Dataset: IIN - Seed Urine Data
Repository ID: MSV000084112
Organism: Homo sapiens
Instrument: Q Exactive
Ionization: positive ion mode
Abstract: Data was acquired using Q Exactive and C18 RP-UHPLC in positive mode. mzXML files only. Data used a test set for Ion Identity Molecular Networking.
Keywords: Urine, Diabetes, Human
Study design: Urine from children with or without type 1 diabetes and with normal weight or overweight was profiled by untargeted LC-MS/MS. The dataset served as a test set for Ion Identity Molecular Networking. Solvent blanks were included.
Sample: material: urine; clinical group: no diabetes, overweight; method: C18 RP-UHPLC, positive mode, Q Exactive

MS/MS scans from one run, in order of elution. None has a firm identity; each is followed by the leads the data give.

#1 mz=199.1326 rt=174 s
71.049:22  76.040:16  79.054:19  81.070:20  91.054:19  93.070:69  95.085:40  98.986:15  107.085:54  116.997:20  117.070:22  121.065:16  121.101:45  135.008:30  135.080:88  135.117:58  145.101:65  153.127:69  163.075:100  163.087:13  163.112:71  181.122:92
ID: C11H19O3+; most likely C11H18O3 as [M+H]+. No structure assigned.
Assigned peaks: 181.122 C11H17O2+; 163.112 C11H15O+; 153.127 C10H17O+; 145.101 C11H13+; 135.117 C10H15+; 135.080 C9H11O+; 121.101 C9H13+; 121.065 C8H9O+; 117.070 C9H9+; 107.085 C8H11+; 95.085 C7H11+; 93.070 C7H9+; 91.054 C7H7+; 81.070 C6H9+; 79.054 C6H7+; 71.049 C4H7O+

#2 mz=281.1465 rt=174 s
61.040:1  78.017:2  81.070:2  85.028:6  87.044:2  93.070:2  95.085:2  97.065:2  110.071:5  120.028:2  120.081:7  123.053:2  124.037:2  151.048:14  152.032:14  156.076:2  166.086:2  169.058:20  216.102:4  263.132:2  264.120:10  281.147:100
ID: Likely Gln-C7:0, CCCCCCC(=O)NC(CCC(N)=O)C(=O)O or a close isomer (C12H22N2O4, [M+Na]+). Class: Carboxylic acids and derivatives.
Assigned peaks: 281.147 C12H22N2NaO4+ precursor; 264.120 C12H19NNaO4+; 169.058 C5H10N2NaO3+; 166.086 C9H12NO2+; 152.032 C5H7NNaO3+; 151.048 C5H8N2NaO2+; 124.037 C4H7NNaO2+; 123.053 C4H8N2NaO+; 120.081 C8H10N+; 97.065 C6H9O+; 95.085 C7H11+; 93.070 C7H9+; 87.044 C4H7O2+; 85.028 C4H5O2+; 81.070 C6H9+

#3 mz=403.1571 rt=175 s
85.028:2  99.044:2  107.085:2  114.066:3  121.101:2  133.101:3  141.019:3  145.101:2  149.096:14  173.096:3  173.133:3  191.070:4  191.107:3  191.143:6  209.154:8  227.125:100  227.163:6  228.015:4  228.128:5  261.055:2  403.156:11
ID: Best ion formula, uncertain: C16H28NaO10+.
Assigned peaks: 403.156 C16H28NaO10+ precursor; 227.163 C13H23O3+; 227.125 C10H20NaO4+; 209.154 C13H21O2+; 191.143 C13H19O+; 191.070 C11H11O3+; 149.096 C10H13O+

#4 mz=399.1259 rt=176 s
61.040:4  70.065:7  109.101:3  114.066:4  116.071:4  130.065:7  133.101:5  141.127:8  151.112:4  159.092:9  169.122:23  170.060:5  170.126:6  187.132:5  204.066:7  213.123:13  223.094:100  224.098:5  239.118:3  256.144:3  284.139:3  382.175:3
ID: C16H24NaO10+; most likely C16H24O10 as [M+Na]+. No structure assigned.
Assigned peaks: 223.094 C10H16NaO4+; 187.132 C10H19O3+; 169.122 C10H17O2+; 141.127 C9H17O+; 133.101 C10H13+

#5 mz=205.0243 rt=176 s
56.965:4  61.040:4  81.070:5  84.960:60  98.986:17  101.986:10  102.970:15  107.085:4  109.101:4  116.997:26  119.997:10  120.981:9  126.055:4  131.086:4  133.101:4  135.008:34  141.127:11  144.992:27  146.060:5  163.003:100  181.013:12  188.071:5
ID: Likely calcium adduct ion: CaC3H9N4O4+.

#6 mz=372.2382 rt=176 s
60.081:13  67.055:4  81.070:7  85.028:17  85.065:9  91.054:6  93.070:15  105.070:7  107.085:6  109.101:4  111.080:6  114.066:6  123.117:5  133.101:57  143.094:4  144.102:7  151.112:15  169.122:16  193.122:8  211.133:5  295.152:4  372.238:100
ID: Best ion formula, uncertain: C19H34NO6+. This scan alone may not settle the call.
Assigned peaks: 372.238 C19H34NO6+ precursor; 295.152 C16H23O5+; 211.133 C12H19O3+; 193.122 C12H17O2+; 169.122 C10H17O2+; 151.112 C10H15O+; 144.102 C7H14NO2+; 133.101 C10H13+; 123.117 C9H15+; 111.080 C7H11O+; 109.101 C8H13+; 107.085 C8H11+; 105.070 C8H9+; 93.070 C7H9+; 91.054 C7H7+; 85.065 C5H9O+; 85.028 C4H5O2+; 81.070 C6H9+; 67.055 C5H7+; 60.081 C3H10N+

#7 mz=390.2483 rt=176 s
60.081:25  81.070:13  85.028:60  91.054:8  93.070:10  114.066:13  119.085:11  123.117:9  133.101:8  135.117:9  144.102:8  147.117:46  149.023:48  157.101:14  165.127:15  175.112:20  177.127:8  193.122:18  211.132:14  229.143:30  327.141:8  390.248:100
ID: C19H36NO7+; most likely C19H35NO7 as [M+H]+. No structure assigned.
Assigned peaks: 390.248 C19H36NO7+ precursor; 229.143 C12H21O4+; 211.132 C12H19O3+; 193.122 C12H17O2+; 177.127 C12H17O+; 175.112 C12H15O+; 165.127 C11H17O+; 157.101 C12H13+; 149.023 C8H5O3+; 147.117 C11H15+; 144.102 C7H14NO2+; 135.117 C10H15+; 133.101 C10H13+; 123.117 C9H15+; 119.085 C9H11+; 93.070 C7H9+; 91.054 C7H7+; 85.028 C4H5O2+; 81.070 C6H9+; 60.081 C3H10N+

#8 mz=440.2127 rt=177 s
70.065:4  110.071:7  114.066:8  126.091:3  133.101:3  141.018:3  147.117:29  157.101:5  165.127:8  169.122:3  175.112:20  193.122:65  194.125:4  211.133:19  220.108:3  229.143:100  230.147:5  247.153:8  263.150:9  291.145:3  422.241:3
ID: Best ion formula, uncertain: C18H34NO11+. This scan alone may not settle the call.
Assigned peaks: 263.150 C12H23O6+; 229.143 C12H21O4+; 211.133 C12H19O3+; 193.122 C12H17O2+; 175.112 C12H15O+; 165.127 C11H17O+; 157.101 C12H13+; 147.117 C11H15+

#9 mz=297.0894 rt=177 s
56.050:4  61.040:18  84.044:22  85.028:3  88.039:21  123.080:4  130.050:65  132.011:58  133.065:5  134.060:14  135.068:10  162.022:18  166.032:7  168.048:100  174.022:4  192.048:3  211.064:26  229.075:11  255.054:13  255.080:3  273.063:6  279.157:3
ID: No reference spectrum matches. Formula candidates: C13H17N2O4S+ (80% of fragment height). Mass differences fit C5H7NO3 to 168.048. Low-mass fragments fit 130.050 C5H8NO3+, 88.039 C3H6NO2+, 84.044 C4H6NO+. Possible markers: 84.044 (glutamate or glutamine fragment).

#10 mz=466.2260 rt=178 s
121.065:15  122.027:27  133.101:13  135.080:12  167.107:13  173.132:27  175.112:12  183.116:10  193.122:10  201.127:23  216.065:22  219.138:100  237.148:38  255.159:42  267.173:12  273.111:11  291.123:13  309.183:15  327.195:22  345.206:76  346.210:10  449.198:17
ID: C24H36NO6S+; most likely C24H35NO6S as [M+H]+. No structure assigned. Class: Steroids and steroid derivatives. This scan alone may not settle the call.
Assigned peaks: 449.198 C24H33O6S+; 345.206 C21H29O4+; 327.195 C21H27O3+; 309.183 C21H25O2+; 291.123 C16H19O5+; 267.173 C19H23O+; 255.159 C14H23O4+; 237.148 C14H21O3+; 219.138 C14H19O2+; 216.065 C12H10NO3+; 201.127 C14H17O+; 193.122 C12H17O2+; 183.116 C14H15+; 175.112 C12H15O+; 173.132 C13H17+; 167.107 C10H15O2+; 135.080 C9H11O+; 133.101 C10H13+; 122.027 C3H8NO2S+; 121.065 C8H9O+

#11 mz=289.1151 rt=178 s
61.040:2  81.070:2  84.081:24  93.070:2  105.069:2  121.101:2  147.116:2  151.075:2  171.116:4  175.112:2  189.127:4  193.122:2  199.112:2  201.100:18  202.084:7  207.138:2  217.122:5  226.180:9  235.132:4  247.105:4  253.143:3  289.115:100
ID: C13H18N2NaO4+; most likely C13H18N2O4 as [M+Na]+. No structure assigned. Class: Carboxylic acids and derivatives.
Assigned peaks: 289.115 C13H18N2NaO4+ precursor; 247.105 C11H16N2NaO3+; 202.084 C10H13NNaO2+; 201.100 C10H14N2NaO+; 193.122 C12H17O2+; 175.112 C12H15O+; 151.075 C9H11O2+; 147.116 C11H15+; 121.101 C9H13+; 105.069 C8H9+; 93.070 C7H9+; 84.081 C5H10N+; 81.070 C6H9+

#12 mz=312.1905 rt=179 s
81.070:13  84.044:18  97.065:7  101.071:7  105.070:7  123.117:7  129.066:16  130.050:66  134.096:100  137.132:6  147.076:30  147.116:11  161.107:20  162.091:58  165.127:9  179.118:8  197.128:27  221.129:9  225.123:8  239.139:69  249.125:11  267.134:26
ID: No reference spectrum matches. No formula scored well. Mass differences fit C2H7N to 267.134. Low-mass fragments fit 161.107 C10H13N2+, 147.116 C11H15+, 147.076 C5H11N2O3+, 137.132 C10H17+, 134.096 C9H12N+, 130.050 C5H8NO3+, 129.066 C5H9N2O2+, 123.117 C9H15+, 105.070 C8H9+, 101.071 C4H9N2O+, 97.065 C6H9O+, 84.044 C4H6NO+, 81.070 C6H9+. Possible markers: 84.044 (glutamate or glutamine fragment).

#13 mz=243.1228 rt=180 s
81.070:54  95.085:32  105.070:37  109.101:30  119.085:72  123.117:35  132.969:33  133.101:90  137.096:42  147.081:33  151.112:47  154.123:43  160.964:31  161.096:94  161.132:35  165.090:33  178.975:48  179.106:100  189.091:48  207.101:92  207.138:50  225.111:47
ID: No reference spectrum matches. No formula scored well. Mass differences fit 2 H2O to 207.101, 3 H2O to 189.091, CH2O2 + H2O to 179.106, C6H10O5 to 81.070. Low-mass fragments fit 151.112 C10H15O+, 137.096 C9H13O+, 133.101 C10H13+, 123.117 C9H15+, 119.085 C9H11+, 109.101 C8H13+, 105.070 C8H9+, 95.085 C7H11+, 81.070 C6H9+.

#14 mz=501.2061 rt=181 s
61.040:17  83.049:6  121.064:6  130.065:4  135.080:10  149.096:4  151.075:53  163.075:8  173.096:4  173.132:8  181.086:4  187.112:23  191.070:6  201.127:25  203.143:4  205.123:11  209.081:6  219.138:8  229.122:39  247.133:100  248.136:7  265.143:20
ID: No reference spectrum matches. Formula candidates: C22H33N2O11+ (100% of fragment height). Low-mass fragments fit 173.132 C13H17+, 135.080 C9H11O+, 83.049 C5H7O+.

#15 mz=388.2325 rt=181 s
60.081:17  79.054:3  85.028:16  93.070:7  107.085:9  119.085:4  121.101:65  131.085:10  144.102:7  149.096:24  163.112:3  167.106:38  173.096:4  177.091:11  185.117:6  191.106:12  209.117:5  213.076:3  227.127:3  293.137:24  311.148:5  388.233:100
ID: Tentatively the lipid CAR 12:2;O3 (C19H33NO7, [M+H]+).
Assigned peaks: 388.233 C19H34NO7+ precursor; 311.148 C16H23O6+; 293.137 C16H21O5+; 227.127 C12H19O4+; 213.076 C10H13O5+; 209.117 C12H17O3+; 191.106 C12H15O2+; 185.117 C10H17O3+; 177.091 C11H13O2+; 173.096 C12H13O+; 167.106 C10H15O2+; 163.112 C11H15O+; 149.096 C10H13O+; 144.102 C7H14NO2+; 131.085 C10H11+; 121.101 C9H13+; 119.085 C9H11+; 107.085 C8H11+; 93.070 C7H9+; 85.028 C4H5O2+; 79.054 C6H7+; 60.081 C3H10N+

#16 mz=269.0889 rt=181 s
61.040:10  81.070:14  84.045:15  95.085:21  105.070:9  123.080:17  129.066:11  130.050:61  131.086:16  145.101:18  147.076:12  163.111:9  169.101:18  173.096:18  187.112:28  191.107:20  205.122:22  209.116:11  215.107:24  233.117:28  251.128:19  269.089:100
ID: Best ion formula, uncertain: C13H14N2NaO3+. This ion alone may not settle the call.
Assigned peaks: 269.089 C13H14N2NaO3+ precursor; 173.096 C12H13O+; 147.076 C5H11N2O3+; 145.101 C11H13+; 131.086 C10H11+; 130.050 C5H8NO3+; 129.066 C5H9N2O2+; 123.080 C8H11O+; 105.070 C8H9+; 95.085 C7H11+; 84.045 C4H6NO+; 81.070 C6H9+

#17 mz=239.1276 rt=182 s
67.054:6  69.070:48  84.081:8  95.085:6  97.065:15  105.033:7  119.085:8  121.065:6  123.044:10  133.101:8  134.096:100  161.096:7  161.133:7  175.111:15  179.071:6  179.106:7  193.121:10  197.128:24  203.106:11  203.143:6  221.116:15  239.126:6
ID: C13H19O4+; most likely C13H18O4 as [M+H]+. No structure assigned. Much of the strong signal is not assigned to this ion.

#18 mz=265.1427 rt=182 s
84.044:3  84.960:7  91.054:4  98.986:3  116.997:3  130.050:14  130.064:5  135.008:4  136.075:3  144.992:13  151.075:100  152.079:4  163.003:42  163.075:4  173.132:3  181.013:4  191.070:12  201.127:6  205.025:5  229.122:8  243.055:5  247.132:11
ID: [M+H]+ of C15H20O4; a weak lead is Gamma-CEHC, Cc1c(O)cc2c(c1C)OC(C)(CCC(=O)O)CC2 or something close to it.
Assigned peaks: 247.132 C15H19O3+; 229.122 C15H17O2+; 201.127 C14H17O+; 191.070 C11H11O3+; 151.075 C9H11O2+
Candidates for C15H20O4 [M+H]+, with the chance of each: Gamma-CEHC, Cc1c(O)cc2c(c1C)OC(C)(CCC(=O)O)CC2 (0.29); Cc1cc(O)c(C)c2c1OC(C)(CCC(=O)O)CC2 (0.12); not listed (0.59)

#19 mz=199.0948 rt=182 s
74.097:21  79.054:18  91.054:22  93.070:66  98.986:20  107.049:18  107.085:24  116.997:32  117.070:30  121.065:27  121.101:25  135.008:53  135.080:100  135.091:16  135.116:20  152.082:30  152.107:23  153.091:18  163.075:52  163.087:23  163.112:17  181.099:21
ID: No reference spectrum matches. No formula scored well. Mass differences fit 2 H2O to 163.075, CH2O2 to 153.091. Low-mass fragments fit 152.082 C7H10N3O+, 135.091 C8H11N2+, 135.080 C9H11O+, 121.101 C9H13+, 121.065 C8H9O+, 107.085 C8H11+, 107.049 C7H7O+, 93.070 C7H9+, 91.054 C7H7+, 79.054 C6H7+. Possible markers: 91.054 (benzyl or tropylium).

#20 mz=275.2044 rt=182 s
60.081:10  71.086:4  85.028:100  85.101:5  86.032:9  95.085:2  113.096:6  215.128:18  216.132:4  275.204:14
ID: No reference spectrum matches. No formula scored well. Low-mass fragments fit 113.096 C7H13O+, 85.101 C6H13+, 60.081 C3H10N+.

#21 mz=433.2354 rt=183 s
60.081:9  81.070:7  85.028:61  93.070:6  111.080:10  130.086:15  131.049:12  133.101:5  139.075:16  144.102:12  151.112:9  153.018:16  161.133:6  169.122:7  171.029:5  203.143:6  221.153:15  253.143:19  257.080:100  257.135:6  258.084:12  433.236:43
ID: C20H37N2O6S+; most likely C20H36N2O6S as [M+H]+. No structure assigned. This scan alone may not settle the call.
Assigned peaks: 433.236 C20H37N2O6S+ precursor; 257.135 C17H21S+; 257.080 C7H17N2O6S+; 253.143 C14H21O4+; 221.153 C14H21O2+; 203.143 C14H19O+; 171.029 C7H7O5+; 169.122 C10H17O2+; 161.133 C12H17+; 153.018 C7H5O4+; 151.112 C10H15O+; 144.102 C7H14NO2+; 139.075 C8H11O2+; 133.101 C10H13+; 131.049 C9H7O+; 130.086 C6H12NO2+; 111.080 C7H11O+; 93.070 C7H9+; 85.028 C4H5O2+; 81.070 C6H9+; 60.081 C3H10N+
Candidates for C20H36N2O6S [M+H]+, with the chance of each: CCCCCC=CC(CC(=O)OC(CC(=O)[O-])C[N+](C)(C)C)SCC(N)C(=O)O (in silico) (0.12); CCCCCC=CC(CC(=O)OC(CCC(=O)[O-])[N+](C)(C)C)SCC(N)C(=O)O (in silico) (0.03); not listed (0.85)

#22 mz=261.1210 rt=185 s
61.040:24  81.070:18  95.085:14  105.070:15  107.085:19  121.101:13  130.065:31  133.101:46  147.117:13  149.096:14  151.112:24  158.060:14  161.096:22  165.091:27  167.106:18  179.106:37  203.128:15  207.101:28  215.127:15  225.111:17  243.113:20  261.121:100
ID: C12H18N2NaO3+; most likely C12H18N2O3 as [M+Na]+. No structure assigned. This ion alone may not settle the call.
Assigned peaks: 261.121 C12H18N2NaO3+ precursor; 207.101 C12H15O3+; 179.106 C11H15O2+; 167.106 C10H15O2+; 165.091 C10H13O2+; 161.096 C11H13O+; 158.060 C10H8NO+; 151.112 C10H15O+; 149.096 C10H13O+; 147.117 C11H15+; 133.101 C10H13+; 130.065 C9H8N+; 121.101 C9H13+; 107.085 C8H11+; 105.070 C8H9+; 95.085 C7H11+; 81.070 C6H9+
